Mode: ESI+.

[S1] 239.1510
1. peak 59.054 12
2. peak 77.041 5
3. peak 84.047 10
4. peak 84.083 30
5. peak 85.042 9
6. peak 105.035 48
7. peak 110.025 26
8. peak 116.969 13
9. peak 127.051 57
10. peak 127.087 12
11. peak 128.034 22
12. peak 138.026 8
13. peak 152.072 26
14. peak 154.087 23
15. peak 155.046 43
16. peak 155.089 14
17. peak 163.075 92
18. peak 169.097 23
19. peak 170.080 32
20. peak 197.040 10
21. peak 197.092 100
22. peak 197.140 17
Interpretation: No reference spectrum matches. Formula: undetermined. Precursor loses C2H2O to 197.140. Small ions: 154.087 C8H12NO2+, 152.072 C8H10NO2+, 127.087 C6H11N2O+. It comes off at 0.1 min.

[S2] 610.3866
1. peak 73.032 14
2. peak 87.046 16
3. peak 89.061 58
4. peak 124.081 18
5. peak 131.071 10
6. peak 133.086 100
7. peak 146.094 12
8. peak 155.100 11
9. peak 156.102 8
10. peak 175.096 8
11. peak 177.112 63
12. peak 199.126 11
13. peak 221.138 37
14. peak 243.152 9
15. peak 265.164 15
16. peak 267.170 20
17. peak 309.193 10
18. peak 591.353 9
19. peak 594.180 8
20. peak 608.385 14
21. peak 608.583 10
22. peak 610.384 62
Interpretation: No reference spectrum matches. Formula: undetermined. Small ions: 156.102 C8H14NO2+, 133.086 C6H13O3+, 131.071 C6H11O3+. Possible markers: 133.086 (polyethylene glycol unit). It comes off at 0.3 min.

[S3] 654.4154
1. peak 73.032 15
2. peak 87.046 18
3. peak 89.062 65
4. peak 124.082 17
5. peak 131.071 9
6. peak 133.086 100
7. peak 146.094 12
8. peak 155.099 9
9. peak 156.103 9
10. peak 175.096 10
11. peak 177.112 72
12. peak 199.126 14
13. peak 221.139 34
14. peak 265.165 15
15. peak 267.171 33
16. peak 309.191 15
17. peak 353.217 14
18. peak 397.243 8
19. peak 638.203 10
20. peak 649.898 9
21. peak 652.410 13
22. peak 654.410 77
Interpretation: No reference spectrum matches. Formula: undetermined. Small ions: 133.086 C6H13O3+, 131.071 C6H11O3+. Possible markers: 133.086 (polyethylene glycol unit). It comes off at 0.3 min.

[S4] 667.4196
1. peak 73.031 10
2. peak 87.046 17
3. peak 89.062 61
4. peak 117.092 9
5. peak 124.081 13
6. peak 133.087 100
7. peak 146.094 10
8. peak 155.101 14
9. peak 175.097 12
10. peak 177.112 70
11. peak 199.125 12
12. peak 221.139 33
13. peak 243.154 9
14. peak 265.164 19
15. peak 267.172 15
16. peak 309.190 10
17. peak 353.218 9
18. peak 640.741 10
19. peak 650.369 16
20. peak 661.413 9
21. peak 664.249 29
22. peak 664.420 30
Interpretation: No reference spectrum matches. Formula: undetermined. Small ions: 133.087 C6H13O3+, 117.092 C6H13O2+. Possible markers: 133.087 (polyethylene glycol unit). It comes off at 0.3 min.

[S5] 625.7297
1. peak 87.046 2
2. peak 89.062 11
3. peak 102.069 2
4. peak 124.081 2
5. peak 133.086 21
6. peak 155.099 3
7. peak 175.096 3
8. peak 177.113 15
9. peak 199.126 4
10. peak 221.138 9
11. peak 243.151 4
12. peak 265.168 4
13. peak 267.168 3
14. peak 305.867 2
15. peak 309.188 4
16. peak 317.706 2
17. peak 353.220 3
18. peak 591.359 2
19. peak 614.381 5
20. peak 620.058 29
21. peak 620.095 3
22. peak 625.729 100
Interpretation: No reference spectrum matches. Formula: undetermined. Small ions: 133.086 C6H13O3+. Possible markers: 133.086 (polyethylene glycol unit). It comes off at 0.3 min.

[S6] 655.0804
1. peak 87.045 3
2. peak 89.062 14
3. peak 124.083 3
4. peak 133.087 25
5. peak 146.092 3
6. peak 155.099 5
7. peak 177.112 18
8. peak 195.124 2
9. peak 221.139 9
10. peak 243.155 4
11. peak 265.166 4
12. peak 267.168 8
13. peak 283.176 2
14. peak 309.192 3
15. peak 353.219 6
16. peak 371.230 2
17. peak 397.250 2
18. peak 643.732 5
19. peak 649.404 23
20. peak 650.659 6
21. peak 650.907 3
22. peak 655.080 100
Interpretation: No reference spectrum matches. Formula: undetermined. Small ions: 146.092 C5H12N3O2+, 133.087 C6H13O3+, 87.045 C4H7O2+. Possible markers: 133.087 (polyethylene glycol unit). It comes off at 0.3 min.

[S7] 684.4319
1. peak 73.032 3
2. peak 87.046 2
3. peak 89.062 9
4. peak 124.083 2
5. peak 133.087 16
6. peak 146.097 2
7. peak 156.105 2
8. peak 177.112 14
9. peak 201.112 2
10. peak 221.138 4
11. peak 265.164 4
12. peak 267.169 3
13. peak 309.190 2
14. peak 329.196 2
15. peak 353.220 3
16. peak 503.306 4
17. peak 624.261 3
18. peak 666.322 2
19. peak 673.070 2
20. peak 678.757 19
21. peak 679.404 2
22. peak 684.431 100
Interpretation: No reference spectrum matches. Formula: undetermined. Small ions: 146.097 C10H12N+, 133.087 C6H13O3+. Possible markers: 133.087 (polyethylene glycol unit). It comes off at 0.3 min.

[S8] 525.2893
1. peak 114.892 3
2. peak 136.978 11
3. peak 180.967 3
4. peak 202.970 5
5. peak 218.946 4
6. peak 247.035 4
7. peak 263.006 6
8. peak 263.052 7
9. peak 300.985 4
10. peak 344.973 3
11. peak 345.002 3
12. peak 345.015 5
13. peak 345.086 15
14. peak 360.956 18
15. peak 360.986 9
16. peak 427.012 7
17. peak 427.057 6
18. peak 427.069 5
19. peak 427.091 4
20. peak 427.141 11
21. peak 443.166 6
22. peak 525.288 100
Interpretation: Ion formula probably C22H46NaO12+. This ion alone may not settle the call. It comes off at 0.4 min.

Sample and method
Study organism: Homo sapiens/Rattus norvegicus
This injection: method: QTOF positive mode
Study: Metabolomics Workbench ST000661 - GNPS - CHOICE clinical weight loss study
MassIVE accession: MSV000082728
